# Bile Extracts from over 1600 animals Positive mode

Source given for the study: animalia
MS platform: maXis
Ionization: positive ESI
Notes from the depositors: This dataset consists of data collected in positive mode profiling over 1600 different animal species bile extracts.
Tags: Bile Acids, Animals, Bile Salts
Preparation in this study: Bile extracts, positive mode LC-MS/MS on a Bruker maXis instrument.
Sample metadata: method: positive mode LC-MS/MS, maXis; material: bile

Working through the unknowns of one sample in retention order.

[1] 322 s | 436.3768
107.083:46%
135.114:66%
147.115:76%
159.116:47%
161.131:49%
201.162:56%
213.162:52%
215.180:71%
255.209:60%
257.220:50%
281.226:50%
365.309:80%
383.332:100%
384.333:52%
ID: Best ion formula, uncertain: C27H50NO3+.

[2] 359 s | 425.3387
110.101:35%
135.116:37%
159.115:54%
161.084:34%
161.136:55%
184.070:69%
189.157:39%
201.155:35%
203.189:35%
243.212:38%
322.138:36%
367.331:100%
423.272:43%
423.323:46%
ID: Fragments with one fitting formula: 135.116 C10H15+. No confident formula. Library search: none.

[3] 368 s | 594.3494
104.106:33% (C5H14NO+)
105.109:9%
131.084:5% (C10H11+)
146.981:28% (C2H5NaO4P+)
184.071:17%
389.307:11%
411.282:5%
535.213:16%
535.278:100% (C27H45NaO7P+ (loss of C3H9N))
536.278:42%
537.287:7% (C27H47NaO7P+ (loss of C3H7N))
573.291:6%
592.336:6%
594.349:14% (precursor)
ID: Tentatively the lipid LPC 22:4 (C30H54NO7P, [M+Na]+). (p = 0.50)

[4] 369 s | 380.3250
107.087:4%
114.066:4% (C4H8N3O+)
126.066:12% (C5H8N3O+)
133.102:5% (C10H13+)
147.117:6% (C11H15+)
152.078:5%
201.161:4%
255.200:5%
264.266:4% (C18H34N+ (loss of C4H8N2O2))
277.268:6%
348.205:5%
348.299:100% (C21H38N3O+ (loss of CH4O))
349.243:5%
349.298:19%
ID: Best ion formula, uncertain: C22H42N3O2+. This scan alone may not settle the call. (p = 0.68)

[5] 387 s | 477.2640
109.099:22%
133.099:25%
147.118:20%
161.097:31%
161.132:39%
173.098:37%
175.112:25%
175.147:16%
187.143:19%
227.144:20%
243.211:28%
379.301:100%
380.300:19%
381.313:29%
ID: Tentative formulas, best first: C27H41O5S+ (83% of fragment height). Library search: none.

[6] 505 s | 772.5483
107.085:2%
146.982:3%
158.960:4%
170.056:3%
184.074:100%
185.081:11% (C9H13O4+)
200.950:6%
226.947:13%
336.927:3%
361.269:30% (C23H37O3+)
362.274:14%
599.467:3%
769.138:3%
770.114:3%
ID: Tentatively the lipid PC 34:3;O (C42H78NO9P, [M+H]+). (p = 0.61)

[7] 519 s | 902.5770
123.113:6%
158.969:7% (CH4O7P+)
188.090:19% (C8H14NO4+)
200.953:7%
203.178:7% (C15H23+)
220.038:28%
226.951:18%
239.232:7%
286.065:8%
313.274:52%
314.263:7%
599.500:100% (C39H67O4+)
600.502:47%
601.502:13%
ID: Tentatively CCCCCC=CCC=CCC=CCC=CCCCC(=O)OC(COC(=O)CCCCCCCCCCCCCCC)COP(=O)(O)OCCNCC1(O)OCC(O)C(O)C1O or a related isomer (C47H84NO13P, [M+H]+). Likely class: Glycerophospholipids. (p = 0.54).
Ranked candidates for C47H84NO13P [M+H]+: CCCCCC=CCC=CCC=CCC=CCCCC(=O)OC(COC(=O)CCCCCCCCCCCCCCC)COP(=O)(O)OCCNCC1(O)OCC(O)C(O)C1O (0.54) | other (0.46)

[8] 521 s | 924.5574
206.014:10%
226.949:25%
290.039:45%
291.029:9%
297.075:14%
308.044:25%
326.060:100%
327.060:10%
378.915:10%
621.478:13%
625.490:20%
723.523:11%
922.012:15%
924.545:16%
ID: Tentatively CCCCCC=CCC=CCC=CCC=CCCCC(=O)OC(COC(=O)CCCCCCCCCCCCCCC)COP(=O)(O)OCCNCC1(O)OCC(O)C(O)C1O or a related isomer (C47H84NO13P, [M+Na]+). Likely class: Glycerophospholipids. Another ion of the same compound would help confirm this. (p = 0.52)
